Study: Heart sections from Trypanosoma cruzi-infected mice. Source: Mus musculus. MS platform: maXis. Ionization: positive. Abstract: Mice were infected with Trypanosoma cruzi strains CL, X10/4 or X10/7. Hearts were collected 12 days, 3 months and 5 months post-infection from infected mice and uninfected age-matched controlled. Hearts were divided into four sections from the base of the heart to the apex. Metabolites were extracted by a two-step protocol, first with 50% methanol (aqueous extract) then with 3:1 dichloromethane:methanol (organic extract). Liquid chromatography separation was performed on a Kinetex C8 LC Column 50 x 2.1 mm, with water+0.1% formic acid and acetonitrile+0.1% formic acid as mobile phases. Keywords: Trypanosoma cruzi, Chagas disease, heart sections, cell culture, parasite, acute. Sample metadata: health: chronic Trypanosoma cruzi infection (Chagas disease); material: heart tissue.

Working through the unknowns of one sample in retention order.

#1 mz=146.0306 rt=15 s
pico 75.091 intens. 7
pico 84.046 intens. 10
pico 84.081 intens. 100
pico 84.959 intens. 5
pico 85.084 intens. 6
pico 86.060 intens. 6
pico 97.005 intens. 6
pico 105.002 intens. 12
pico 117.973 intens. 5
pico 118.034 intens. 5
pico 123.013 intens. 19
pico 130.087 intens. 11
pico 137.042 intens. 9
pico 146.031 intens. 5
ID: By mass alone: 84.046 C4H6NO+.

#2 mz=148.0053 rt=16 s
pico 84.044 intens. 100 [C4H6NO+]
pico 84.080 intens. 16
pico 84.962 intens. 2
pico 85.016 intens. 3
pico 85.047 intens. 3
pico 85.085 intens. 3
pico 105.004 intens. 3
pico 123.015 intens. 3
pico 130.052 intens. 12
pico 131.090 intens. 2
ID: [M+H-2H2O]+ of C4H9NO5S; best candidate, uncertain: Homocysteic acid, NC(CCS(=O)(=O)O)C(=O)O. A better scan would help confirm this. Estimated probability 0.69.
Candidates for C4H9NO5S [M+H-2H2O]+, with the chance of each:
Homocysteic acid, NC(CCS(=O)(=O)O)C(=O)O: 0.69
none of these: 0.31

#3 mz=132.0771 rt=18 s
pico 87.056 intens. 20 [C3H7N2O+]
pico 87.078 intens. 7
pico 90.055 intens. 100 [C3H8NO2+]
pico 91.059 intens. 2
pico 114.067 intens. 8 [C4H8N3O+]
pico 115.051 intens. 3
pico 132.077 intens. 66 [precursor]
ID: [M+H]+ of C4H9N3O2; best candidate, uncertain: Creatine, CN(CC(=O)O)C(=N)N. A better scan would help confirm this. Estimated probability 0.68.
Candidates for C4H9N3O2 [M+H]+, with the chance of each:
Creatine, CN(CC(=O)O)C(=N)N: 0.68
none of these: 0.32

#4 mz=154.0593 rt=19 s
pico 85.083 intens. 7
pico 102.019 intens. 2
pico 105.002 intens. 5
pico 107.002 intens. 7
pico 110.035 intens. 12
pico 110.071 intens. 6
pico 111.037 intens. 8
pico 112.006 intens. 7
pico 112.052 intens. 5 [C4H6N3O+]
pico 123.017 intens. 13 [C3H4N2NaO2+]
pico 124.012 intens. 8
pico 128.022 intens. 8
pico 136.050 intens. 100 [C4H7N3NaO+]
pico 137.050 intens. 6
pico 154.061 intens. 7
ID: C4H9N3NaO2+; most likely C4H9N3O2 as [M+Na]+. No structure assigned. A better scan would help confirm this. Estimated probability 0.80.
Candidates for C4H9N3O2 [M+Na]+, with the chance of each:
Creatine, CN(CC(=O)O)C(=N)N: 0.20
2-carbamimidamidopropanoic acid, CC(NC(=N)N)C(=O)O: 0.04
none of these: 0.76

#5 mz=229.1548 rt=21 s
pico 96.080 intens. 19 [C6H10N+]
pico 97.088 intens. 4
pico 98.060 intens. 6 [C5H8NO+]
pico 114.053 intens. 13
pico 114.091 intens. 7 [C6H12NO+]
pico 116.071 intens. 6 [C5H10NO2+]
pico 124.075 intens. 4 [C7H10NO+]
pico 126.092 intens. 2
pico 142.086 intens. 92 [C7H12NO2+]
pico 143.089 intens. 6
pico 229.155 intens. 100 [precursor]
ID: [M]+ of C11H21N2O3; best candidate, uncertain: Tmap, CC(C(=O)N1CCCC1C(=O)[O-])[N+](C)(C)C. Estimated probability 0.69.
Candidates, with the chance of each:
Tmap, CC(C(=O)N1CCCC1C(=O)[O-])[N+](C)(C)C as [M]+: 0.69
C[N+](C)(C)CCC(=O)N1CCCC1C(=O)O as [M]+ (in silico): 0.03
none of these: 0.28

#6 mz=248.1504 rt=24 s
pico 80.053 intens. 4
pico 84.081 intens. 8 [C5H10N+]
pico 85.028 intens. 100 [C4H5O2+]
pico 85.049 intens. 4
pico 90.052 intens. 3
pico 96.080 intens. 4
pico 103.034 intens. 4
pico 118.084 intens. 12
pico 120.081 intens. 3
pico 120.879 intens. 3
pico 123.055 intens. 21
pico 126.021 intens. 4
pico 132.070 intens. 6
pico 139.967 intens. 3
pico 150.036 intens. 3
pico 156.972 intens. 3
pico 174.987 intens. 3
pico 248.151 intens. 20 [precursor]
ID: Composition C11H22NO5+; not identified further. A better scan would help confirm this. Estimated probability 0.90.

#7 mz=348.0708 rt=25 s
pico 97.029 intens. 11 [C5H5O2+]
pico 119.038 intens. 4
pico 136.062 intens. 100
pico 137.046 intens. 18
pico 137.064 intens. 7
pico 348.066 intens. 3
ID: Likely adenosine 5'-monophosphate, Nc1ncnc2c1ncn2C1OC(COP(=O)(O)O)C(O)C1O (C10H14N5O7P, [M+H]+). Estimated probability 0.81.
Candidates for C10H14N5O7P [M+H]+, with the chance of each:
adenosine 5'-monophosphate, Nc1ncnc2c1ncn2C1OC(COP(=O)(O)O)C(O)C1O: 0.81
3'-AMP, Nc1ncnc2c1ncn2C1OC(CO)C(OP(=O)(O)O)C1O: 0.03
none of these: 0.16

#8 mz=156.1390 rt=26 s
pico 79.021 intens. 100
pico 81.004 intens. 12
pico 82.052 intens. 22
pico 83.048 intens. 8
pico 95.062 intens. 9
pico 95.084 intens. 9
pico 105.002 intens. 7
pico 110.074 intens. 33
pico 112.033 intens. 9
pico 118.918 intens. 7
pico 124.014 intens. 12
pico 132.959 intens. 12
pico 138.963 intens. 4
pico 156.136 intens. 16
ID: Tentative composition C9H18NO+. A better scan would help confirm this. Much of the strong signal is not assigned to this ion.

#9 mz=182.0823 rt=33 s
pico 81.052 intens. 8
pico 85.030 intens. 11
pico 90.956 intens. 6
pico 91.054 intens. 100 [C7H7+ benzyl/tropylium]
pico 93.055 intens. 7 [C3H9O3+]
pico 95.050 intens. 37 [C6H7O+ from *c1ccc(O)cc1]
pico 96.051 intens. 16
pico 105.045 intens. 11
pico 111.020 intens. 12
pico 118.056 intens. 8
pico 118.940 intens. 7
pico 119.049 intens. 46 [C8H7O+]
pico 123.045 intens. 32 [C7H7O2+]
pico 124.066 intens. 11
pico 124.999 intens. 8
pico 133.039 intens. 11
pico 136.077 intens. 51 [C8H10NO+ tyrosine immonium]
pico 165.050 intens. 14
ID: Likely Tyrosine, NC(Cc1ccc(O)cc1)C(=O)O (C9H11NO3, [M+H]+). Class: Carboxylic acids and derivatives. A better scan would help confirm this. Estimated probability 0.83.
Candidates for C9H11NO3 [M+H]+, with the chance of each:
Tyrosine, NC(Cc1ccc(O)cc1)C(=O)O: 0.83
none of these: 0.17

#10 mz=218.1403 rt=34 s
pico 85.028 intens. 100 [C4H5O2+]
pico 86.033 intens. 10
pico 91.055 intens. 11 [C7H7+]
pico 102.947 intens. 8
pico 161.967 intens. 5
pico 188.913 intens. 6
pico 190.961 intens. 7
pico 208.971 intens. 12
pico 210.158 intens. 10
pico 214.938 intens. 14
pico 218.142 intens. 19 [precursor]
ID: Tentative composition C10H20NO4+. Estimated probability 0.62.

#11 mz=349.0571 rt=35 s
pico 94.041 intens. 5
pico 97.028 intens. 12 [C5H5O2+]
pico 98.986 intens. 3
pico 110.036 intens. 8
pico 119.035 intens. 5
pico 136.062 intens. 66 [C4H10NO4+]
pico 137.047 intens. 100
pico 138.048 intens. 4
ID: [M+H]+ of C10H13N4O8P; best candidate, uncertain: Inosine-5'-monophosphate, O=c1nc[nH]c2c1ncn2C1OC(COP(=O)(O)O)C(O)C1O. Class: Purine nucleotides. Estimated probability 0.67.
Candidates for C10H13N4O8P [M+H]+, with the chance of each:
Inosine-5'-monophosphate, O=c1nc[nH]c2c1ncn2C1OC(COP(=O)(O)O)C(O)C1O: 0.67
none of these: 0.33

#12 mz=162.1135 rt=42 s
pico 83.946 intens. 5
pico 85.027 intens. 43
pico 98.066 intens. 8
pico 102.091 intens. 47 [C5H12NO+]
pico 103.039 intens. 33 [C4H7O3+]
pico 104.041 intens. 8
pico 107.001 intens. 2
pico 116.974 intens. 8
pico 128.841 intens. 5
pico 133.038 intens. 5
pico 156.048 intens. 6
pico 162.114 intens. 100 [precursor]
ID: Composition C7H16NO3+; not identified further. A better scan would help confirm this. Estimated probability 0.98.

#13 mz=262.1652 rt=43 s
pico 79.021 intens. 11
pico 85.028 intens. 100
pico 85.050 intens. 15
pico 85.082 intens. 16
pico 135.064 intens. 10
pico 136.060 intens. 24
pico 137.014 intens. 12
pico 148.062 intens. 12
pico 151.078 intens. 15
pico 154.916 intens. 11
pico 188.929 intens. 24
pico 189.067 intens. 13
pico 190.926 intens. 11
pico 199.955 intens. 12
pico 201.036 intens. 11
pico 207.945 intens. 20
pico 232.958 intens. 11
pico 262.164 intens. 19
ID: Tentative composition C12H24NO5+. A better scan would help confirm this.

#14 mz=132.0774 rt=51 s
pico 77.039 intens. 8
pico 85.048 intens. 5
pico 86.064 intens. 5
pico 86.098 intens. 3
pico 87.055 intens. 22 [C3H7N2O+]
pico 87.077 intens. 4
pico 90.055 intens. 100 [C3H8NO2+]
pico 91.060 intens. 6
pico 95.046 intens. 5
pico 102.972 intens. 11
pico 103.059 intens. 4
pico 105.045 intens. 5
pico 108.961 intens. 5
pico 114.064 intens. 5
pico 115.051 intens. 5 [C4H7N2O2+]
pico 116.053 intens. 4
pico 120.979 intens. 6
pico 132.078 intens. 77 [precursor]
ID: Likely Creatine, CN(CC(=O)O)C(=N)N (C4H9N3O2, [M+H]+). Class: Carboxylic acids and derivatives. A better scan would help confirm this. Estimated probability 0.79.
Candidates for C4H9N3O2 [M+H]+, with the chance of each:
Creatine, CN(CC(=O)O)C(=N)N: 0.79
2-carbamimidamidopropanoic acid, CC(NC(=N)N)C(=O)O: 0.03
none of these: 0.18

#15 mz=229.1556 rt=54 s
pico 85.028 intens. 3 [C4H5O2+]
pico 90.948 intens. 4
pico 95.970 intens. 4
pico 96.081 intens. 14 [C6H10N+]
pico 99.064 intens. 3
pico 105.935 intens. 6
pico 113.966 intens. 5
pico 114.091 intens. 9 [C6H12NO+]
pico 116.070 intens. 5 [C5H10NO2+]
pico 126.966 intens. 7
pico 137.066 intens. 5
pico 142.020 intens. 3
pico 142.087 intens. 59 [C7H12NO2+]
pico 160.974 intens. 4
pico 165.051 intens. 3
pico 172.951 intens. 3
pico 203.941 intens. 3
pico 229.156 intens. 100 [precursor]
ID: [M]+ of C11H21N2O3; best candidate, uncertain: Tmap, CC(C(=O)N1CCCC1C(=O)[O-])[N+](C)(C)C. A better scan would help confirm this. Estimated probability 0.63.
Candidates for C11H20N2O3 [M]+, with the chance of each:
Tmap, CC(C(=O)N1CCCC1C(=O)[O-])[N+](C)(C)C: 0.63
none of these: 0.37
